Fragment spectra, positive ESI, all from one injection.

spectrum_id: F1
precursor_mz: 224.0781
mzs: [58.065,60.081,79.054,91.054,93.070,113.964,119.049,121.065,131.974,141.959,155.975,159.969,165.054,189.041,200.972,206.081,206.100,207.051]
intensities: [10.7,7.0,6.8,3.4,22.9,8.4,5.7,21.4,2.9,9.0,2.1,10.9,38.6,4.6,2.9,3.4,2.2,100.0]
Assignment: Losses from the precursor: NH3 to 207.051. Best ion formula, uncertain: C8H10N5O3+. This ion alone may not settle the call. (p = 0.70). Observed at 2.5 min.

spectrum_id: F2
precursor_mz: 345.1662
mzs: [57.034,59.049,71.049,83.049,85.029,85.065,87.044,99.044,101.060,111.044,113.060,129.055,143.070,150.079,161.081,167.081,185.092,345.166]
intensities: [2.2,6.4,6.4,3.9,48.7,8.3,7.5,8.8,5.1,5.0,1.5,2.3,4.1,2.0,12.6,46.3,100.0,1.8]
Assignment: Candidate ion formulas, none certain: C15H25N2O7+ (100% of fragment height). Top candidate: [M+H]+ of C15H24N2O7. If C15H25N2O7+: main product ions: 185.092 C8H13N2O3+, 167.081 C8H11N2O2+, 85.029 C4H5O2+. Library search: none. Observed at 2.6 min.

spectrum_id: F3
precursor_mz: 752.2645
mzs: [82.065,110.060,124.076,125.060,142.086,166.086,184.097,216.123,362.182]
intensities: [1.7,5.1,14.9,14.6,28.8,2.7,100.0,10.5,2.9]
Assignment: Small ions: 142.086 C7H12NO2+, 125.060 C7H9O2+, 124.076 C7H10NO+. Candidate ion formulas, none certain: C28H50NO20S+ (100% of fragment height); C24H50NO25+ (100% of fragment height). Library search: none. Observed at 2.6 min.

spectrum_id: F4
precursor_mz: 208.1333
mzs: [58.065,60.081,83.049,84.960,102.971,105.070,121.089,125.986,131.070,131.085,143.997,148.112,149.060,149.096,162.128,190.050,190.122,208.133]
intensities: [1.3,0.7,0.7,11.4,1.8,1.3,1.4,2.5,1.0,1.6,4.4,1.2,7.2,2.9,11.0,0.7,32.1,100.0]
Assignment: Losses from the precursor: H2O to 190.122, CH2O2 to 162.128, C3H9N to 149.060. The ion is C12H18NO2+. A better scan would help confirm this. (p = 0.95). Observed at 2.6 min.

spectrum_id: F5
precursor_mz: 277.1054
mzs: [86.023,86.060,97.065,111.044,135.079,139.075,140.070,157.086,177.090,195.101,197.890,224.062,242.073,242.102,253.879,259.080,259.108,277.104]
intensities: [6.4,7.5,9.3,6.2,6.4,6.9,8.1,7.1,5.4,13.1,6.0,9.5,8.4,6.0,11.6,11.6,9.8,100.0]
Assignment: The ion is C10H22KO6+. This ion alone may not settle the call. Observed at 2.6 min.

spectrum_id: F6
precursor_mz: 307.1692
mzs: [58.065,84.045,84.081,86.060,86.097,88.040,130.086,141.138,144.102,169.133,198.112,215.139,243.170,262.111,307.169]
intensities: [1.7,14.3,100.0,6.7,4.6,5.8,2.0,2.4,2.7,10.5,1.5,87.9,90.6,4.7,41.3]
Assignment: Candidate ion formulas, none certain: C13H27N2O4S+ (100% of fragment height). Top candidate: [M+H]+ of C13H26N2O4S. If C13H27N2O4S+: main product ions: 243.170 C12H23N2O3+, 215.139 C10H19N2O3+, 84.081 C5H10N+, 84.045 C4H6NO+. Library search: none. Observed at 2.6 min.

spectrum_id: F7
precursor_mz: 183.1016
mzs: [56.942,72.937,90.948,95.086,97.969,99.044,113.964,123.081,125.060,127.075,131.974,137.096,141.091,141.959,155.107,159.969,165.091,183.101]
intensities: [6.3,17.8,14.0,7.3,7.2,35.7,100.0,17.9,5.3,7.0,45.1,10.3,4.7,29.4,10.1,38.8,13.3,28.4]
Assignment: Losses from the precursor: H2O to 165.091, CO to 155.107, CH2O2 to 137.096, C2H4O2 to 123.081. Ion C10H15O3+, likely [M+H]+ of C10H14O3; structure open. Some main peaks are unassigned, so the spectrum may be mixed. Observed at 2.6 min.

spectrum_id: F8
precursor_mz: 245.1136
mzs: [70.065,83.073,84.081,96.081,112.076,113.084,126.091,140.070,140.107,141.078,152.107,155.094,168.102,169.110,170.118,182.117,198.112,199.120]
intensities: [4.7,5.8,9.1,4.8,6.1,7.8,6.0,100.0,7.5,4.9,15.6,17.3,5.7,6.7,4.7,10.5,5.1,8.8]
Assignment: Main product ions: 152.107 C9H14NO+, 140.107 C8H14NO+, 140.070 C7H10NO2+, 126.091 C7H12NO+, 112.076 C6H10NO+, 84.081 C5H10N+. Best ion formula, uncertain: C10H17N2O5+. (p = 0.59). Observed at 2.6 min.

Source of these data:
Source given for the study: Cyanobacteria
Mass spectrometer: Q Exactive
Study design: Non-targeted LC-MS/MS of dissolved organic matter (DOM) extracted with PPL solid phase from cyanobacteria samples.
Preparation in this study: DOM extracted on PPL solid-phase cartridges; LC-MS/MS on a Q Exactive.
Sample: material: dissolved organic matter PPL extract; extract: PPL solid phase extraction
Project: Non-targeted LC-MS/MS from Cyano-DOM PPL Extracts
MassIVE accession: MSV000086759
